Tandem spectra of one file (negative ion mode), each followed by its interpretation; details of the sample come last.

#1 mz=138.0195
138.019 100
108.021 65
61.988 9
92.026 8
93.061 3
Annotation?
Composition C6H4NO3-; not identified further. RT 168 s. Energy setting: 35.

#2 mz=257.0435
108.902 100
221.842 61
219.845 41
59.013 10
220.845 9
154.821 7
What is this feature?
Reads as inorganic or metal-containing ion. RT 168 s. Energy setting: 35.

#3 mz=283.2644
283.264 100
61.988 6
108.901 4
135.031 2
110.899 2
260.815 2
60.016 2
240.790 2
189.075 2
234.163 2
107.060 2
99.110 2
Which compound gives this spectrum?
Tentative composition C18H35O2-. RT 169 s. Energy setting: 35.

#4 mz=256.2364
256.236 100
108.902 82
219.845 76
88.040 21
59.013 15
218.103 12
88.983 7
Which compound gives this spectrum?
Composition C16H31O2-; not identified further. The selected precursor is its M+1 isotope peak. The spectrum may be mixed. RT 169 s. Energy setting: 35.

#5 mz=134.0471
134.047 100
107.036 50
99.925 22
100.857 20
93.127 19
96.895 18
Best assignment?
Tentative composition C5H4N5-. RT 169 s. Energy setting: 35.

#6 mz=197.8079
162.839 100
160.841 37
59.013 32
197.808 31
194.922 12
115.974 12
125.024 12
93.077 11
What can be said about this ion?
Reads as inorganic or metal-containing ion. RT 169 s. Energy setting: 35.

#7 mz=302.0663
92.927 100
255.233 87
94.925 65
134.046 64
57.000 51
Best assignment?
Tentative composition C10H13ClN5O4-. This scan alone may not settle the call. Some main peaks are unassigned, so the spectrum may be mixed. RT 170 s. Energy setting: 35.

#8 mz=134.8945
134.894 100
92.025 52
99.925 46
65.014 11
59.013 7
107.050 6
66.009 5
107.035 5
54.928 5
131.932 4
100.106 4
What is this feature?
Unknown. RT 170 s. Energy setting: 35.

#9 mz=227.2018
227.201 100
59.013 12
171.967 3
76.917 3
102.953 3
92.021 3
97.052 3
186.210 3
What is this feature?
Composition C14H27O2-; not identified further. May be an in-source fragment. RT 170 s. Energy setting: 35.

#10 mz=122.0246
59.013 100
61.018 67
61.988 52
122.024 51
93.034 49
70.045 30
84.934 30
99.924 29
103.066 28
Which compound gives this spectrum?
Tentative composition C6H4NO2-. This scan alone may not settle the call. RT 171 s. Energy setting: 35.

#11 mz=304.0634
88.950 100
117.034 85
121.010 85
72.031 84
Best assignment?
Tentative composition C10H13ClN5O4-. The selected precursor is its M+2 isotope peak. RT 171 s. Energy setting: 35.

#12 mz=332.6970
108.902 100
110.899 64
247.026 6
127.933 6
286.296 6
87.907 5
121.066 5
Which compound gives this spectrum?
Reads as inorganic or metal-containing ion. This scan alone may not settle the call. RT 171 s. Energy setting: 35.

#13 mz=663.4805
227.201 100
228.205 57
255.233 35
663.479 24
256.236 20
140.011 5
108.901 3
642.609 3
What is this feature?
[M-H]- of PE 30:0, C35H70NO8P. The selected precursor is its M+1 isotope peak. RT 171 s. Energy setting: 35.

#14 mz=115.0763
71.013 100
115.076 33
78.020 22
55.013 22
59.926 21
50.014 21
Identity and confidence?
Ion C6H11O2-, likely [M-H]- of C6H12O2; structure open. The spectrum may be mixed. RT 171 s. Energy setting: 35.

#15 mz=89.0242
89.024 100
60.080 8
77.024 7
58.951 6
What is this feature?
Composition C3H5O3-; not identified further. This scan alone may not settle the call. RT 172 s. Energy setting: 35.

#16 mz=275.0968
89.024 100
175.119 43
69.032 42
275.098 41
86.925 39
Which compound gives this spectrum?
Composition C11H16NO7-; not identified further. The selected precursor is its M+1 isotope peak. RT 172 s. Energy setting: 35.

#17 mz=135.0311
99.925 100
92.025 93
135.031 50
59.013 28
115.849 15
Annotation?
Composition C5H3N4O-; not identified further. This scan alone may not settle the call. The spectrum may be mixed. RT 172 s. Energy setting: 35.

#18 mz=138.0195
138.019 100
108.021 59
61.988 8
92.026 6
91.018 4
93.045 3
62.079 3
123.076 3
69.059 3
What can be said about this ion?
Composition C6H4NO3-; not identified further. RT 173 s. Energy setting: 35.

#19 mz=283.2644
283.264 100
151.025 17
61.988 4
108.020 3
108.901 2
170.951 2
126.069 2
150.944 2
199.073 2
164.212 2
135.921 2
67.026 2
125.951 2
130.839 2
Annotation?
Tentative composition C18H35O2-. RT 174 s. Energy setting: 35.

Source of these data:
Sample origin: Vibrio cholerae
Mass spectrometer: Thermo Fusion Orbitrap
Material: bacterial cells
Method: hilic neg
Strain: N16961 background
Run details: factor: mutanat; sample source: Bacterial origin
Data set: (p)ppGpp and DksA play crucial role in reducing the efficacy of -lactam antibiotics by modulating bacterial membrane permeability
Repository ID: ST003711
